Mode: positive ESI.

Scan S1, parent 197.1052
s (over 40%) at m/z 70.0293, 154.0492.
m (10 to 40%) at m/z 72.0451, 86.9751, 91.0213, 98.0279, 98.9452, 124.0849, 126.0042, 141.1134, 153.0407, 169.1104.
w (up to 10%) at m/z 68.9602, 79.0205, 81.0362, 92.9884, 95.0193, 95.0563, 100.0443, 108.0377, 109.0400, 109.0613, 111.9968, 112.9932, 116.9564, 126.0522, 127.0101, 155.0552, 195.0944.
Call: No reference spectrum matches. Formula: undetermined. Mass differences fit CO to 169.1104. Observed at 4.0 min.

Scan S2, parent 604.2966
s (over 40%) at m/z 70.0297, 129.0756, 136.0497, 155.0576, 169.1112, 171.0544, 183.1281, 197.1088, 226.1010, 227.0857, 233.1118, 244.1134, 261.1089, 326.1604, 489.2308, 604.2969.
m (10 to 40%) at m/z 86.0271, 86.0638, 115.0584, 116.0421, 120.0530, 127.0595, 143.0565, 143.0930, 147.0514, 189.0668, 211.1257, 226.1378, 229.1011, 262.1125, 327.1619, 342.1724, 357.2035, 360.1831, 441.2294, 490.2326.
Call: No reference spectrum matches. Formula: undetermined. By mass alone: 143.0930 C5H11N4O+. Observed at 2.6 min.

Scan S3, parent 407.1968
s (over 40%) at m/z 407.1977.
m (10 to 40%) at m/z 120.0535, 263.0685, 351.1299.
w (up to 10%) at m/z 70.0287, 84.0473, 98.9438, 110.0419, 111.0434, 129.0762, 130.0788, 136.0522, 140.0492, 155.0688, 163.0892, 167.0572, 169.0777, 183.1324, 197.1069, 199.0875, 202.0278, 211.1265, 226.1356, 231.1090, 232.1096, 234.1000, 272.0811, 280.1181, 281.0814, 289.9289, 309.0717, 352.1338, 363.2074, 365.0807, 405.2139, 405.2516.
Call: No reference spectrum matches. Formula: undetermined. Mass differences fit CO2 to 363.2074. By mass alone: 70.0287 C3H4NO+. Observed at 4.1 min.

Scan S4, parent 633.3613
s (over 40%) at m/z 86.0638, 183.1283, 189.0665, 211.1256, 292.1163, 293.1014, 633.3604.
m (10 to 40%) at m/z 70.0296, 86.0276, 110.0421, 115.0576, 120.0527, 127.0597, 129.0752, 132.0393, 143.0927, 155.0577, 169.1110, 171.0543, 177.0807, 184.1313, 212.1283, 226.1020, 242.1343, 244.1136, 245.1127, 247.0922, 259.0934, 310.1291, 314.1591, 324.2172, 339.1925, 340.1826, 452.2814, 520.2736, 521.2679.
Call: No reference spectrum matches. Formula: undetermined. By mass alone: 143.0927 C5H11N4O+. Observed at 2.8 min.

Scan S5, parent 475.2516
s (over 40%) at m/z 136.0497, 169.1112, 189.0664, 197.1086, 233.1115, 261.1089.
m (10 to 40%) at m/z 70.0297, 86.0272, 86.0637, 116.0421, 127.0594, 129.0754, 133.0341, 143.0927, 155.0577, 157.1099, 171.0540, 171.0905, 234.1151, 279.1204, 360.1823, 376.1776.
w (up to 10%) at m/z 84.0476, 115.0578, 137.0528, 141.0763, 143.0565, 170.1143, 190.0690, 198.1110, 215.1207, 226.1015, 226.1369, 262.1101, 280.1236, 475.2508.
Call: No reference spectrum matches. Formula: undetermined. By mass alone: 143.0927 C5H11N4O+. Observed at 2.5 min.

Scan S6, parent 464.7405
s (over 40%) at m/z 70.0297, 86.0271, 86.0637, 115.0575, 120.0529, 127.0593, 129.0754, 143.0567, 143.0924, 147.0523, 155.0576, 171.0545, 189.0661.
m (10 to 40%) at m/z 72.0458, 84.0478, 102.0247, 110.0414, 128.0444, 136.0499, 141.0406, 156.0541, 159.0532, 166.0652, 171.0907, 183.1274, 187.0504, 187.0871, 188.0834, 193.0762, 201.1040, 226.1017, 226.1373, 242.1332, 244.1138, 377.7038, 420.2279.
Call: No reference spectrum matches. Formula: undetermined. By mass alone: 143.0924 C5H11N4O+. Observed at 2.4 min.

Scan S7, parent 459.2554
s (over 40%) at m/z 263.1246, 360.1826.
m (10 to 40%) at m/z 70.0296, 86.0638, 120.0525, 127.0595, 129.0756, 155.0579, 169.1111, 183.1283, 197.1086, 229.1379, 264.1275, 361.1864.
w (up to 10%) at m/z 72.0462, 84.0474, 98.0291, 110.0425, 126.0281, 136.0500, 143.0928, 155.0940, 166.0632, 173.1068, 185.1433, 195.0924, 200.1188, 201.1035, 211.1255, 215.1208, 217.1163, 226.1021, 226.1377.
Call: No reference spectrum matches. Formula: undetermined. By mass alone: 173.1068 C11H13N2+, 136.0500 C6H6N3O+. Observed at 2.9 min.

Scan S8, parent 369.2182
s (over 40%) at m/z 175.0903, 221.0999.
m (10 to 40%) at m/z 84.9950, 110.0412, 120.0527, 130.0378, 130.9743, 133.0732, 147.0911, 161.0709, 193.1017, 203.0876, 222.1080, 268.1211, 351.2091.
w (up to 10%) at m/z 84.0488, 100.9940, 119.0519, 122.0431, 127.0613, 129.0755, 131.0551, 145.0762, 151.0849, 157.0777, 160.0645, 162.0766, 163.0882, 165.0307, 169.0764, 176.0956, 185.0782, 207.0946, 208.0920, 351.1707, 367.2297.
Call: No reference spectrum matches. Formula: undetermined. By mass alone: 169.0764 C11H9N2+, 145.0762 C9H9N2+. Observed at 4.3 min.

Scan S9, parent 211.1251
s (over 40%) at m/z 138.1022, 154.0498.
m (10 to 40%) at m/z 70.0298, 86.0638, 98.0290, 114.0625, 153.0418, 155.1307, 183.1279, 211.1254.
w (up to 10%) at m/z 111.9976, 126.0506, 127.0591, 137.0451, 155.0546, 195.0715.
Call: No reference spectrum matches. Formula: undetermined. Observed at 2.6 min.

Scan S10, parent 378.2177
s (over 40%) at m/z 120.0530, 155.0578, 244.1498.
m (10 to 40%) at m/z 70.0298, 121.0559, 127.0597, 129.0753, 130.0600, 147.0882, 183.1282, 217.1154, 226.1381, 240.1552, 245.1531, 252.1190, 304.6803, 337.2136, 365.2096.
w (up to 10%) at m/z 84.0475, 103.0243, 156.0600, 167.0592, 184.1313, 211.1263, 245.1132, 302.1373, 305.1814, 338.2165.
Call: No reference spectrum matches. Formula: undetermined. Observed at 2.7 min.

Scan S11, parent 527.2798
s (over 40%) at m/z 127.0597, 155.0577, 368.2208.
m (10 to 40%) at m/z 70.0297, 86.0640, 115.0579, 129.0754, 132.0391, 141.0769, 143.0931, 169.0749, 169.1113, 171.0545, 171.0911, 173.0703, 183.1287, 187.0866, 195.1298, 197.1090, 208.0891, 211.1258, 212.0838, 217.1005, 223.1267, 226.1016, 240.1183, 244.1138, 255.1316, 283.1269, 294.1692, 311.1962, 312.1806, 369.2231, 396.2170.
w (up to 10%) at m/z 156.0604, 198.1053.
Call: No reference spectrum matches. Formula: undetermined. By mass alone: 143.0931 C5H11N4O+, 141.0769 C5H9N4O+. Observed at 2.6 min.

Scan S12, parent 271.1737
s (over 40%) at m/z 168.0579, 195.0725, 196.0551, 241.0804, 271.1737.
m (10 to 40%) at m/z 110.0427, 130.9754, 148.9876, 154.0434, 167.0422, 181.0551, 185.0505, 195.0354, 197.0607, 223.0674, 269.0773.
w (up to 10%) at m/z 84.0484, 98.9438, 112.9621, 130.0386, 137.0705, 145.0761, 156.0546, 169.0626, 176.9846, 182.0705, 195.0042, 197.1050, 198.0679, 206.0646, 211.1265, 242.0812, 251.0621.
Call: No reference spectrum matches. Formula: undetermined. Observed at 4.1 min.

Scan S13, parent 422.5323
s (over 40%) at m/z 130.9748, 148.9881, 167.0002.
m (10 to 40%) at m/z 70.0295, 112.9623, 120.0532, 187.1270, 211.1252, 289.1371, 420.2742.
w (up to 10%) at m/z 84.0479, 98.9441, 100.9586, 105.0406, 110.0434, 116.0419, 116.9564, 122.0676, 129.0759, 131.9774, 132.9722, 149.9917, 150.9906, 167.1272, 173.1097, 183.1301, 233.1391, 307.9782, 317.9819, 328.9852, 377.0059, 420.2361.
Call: Likely inorganic or metal-containing ion. (p = 0.80). Observed at 4.4 min.

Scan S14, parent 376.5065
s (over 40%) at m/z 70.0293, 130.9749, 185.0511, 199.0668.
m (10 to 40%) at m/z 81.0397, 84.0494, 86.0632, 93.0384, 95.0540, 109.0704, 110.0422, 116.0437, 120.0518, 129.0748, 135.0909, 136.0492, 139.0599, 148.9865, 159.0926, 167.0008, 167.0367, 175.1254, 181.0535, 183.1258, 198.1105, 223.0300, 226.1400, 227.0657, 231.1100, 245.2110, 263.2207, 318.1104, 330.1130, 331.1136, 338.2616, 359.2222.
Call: Likely inorganic or metal-containing ion. A better scan would help confirm this. (p = 0.67). Observed at 4.1 min.

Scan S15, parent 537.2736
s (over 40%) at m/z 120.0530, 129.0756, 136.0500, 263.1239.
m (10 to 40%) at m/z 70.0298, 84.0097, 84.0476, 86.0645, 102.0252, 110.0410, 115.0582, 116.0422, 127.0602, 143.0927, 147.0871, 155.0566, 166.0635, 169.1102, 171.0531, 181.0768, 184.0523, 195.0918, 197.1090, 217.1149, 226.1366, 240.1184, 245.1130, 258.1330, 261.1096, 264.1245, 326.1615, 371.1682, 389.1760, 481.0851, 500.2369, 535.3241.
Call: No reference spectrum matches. Formula: undetermined. By mass alone: 143.0927 C5H11N4O+, 136.0500 C6H6N3O+. Observed at 4.1 min.

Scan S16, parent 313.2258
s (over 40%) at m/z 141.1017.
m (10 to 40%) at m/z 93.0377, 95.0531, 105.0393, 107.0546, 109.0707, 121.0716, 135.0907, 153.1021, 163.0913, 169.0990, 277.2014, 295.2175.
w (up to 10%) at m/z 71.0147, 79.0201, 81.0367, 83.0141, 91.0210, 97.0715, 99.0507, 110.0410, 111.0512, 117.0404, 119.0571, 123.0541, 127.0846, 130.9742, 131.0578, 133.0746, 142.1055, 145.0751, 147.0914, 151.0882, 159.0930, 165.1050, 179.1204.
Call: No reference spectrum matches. Formula: undetermined. By mass alone: 153.1021 C8H13N2O+, 147.0914 C9H11N2+. Observed at 4.1 min.

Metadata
Species named by the depositors: Skin microbe isolates
Mass spectrometer: impact HD
Preparation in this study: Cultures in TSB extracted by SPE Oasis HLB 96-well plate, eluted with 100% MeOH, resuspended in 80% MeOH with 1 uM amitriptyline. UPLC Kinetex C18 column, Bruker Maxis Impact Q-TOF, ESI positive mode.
Medium: TSB
Setting: human skin isolate
Material: culture extract of skin isolate
Extract: SPE HLB, 100% MeOH elution
Project: Human Skin Microbiome Isolates
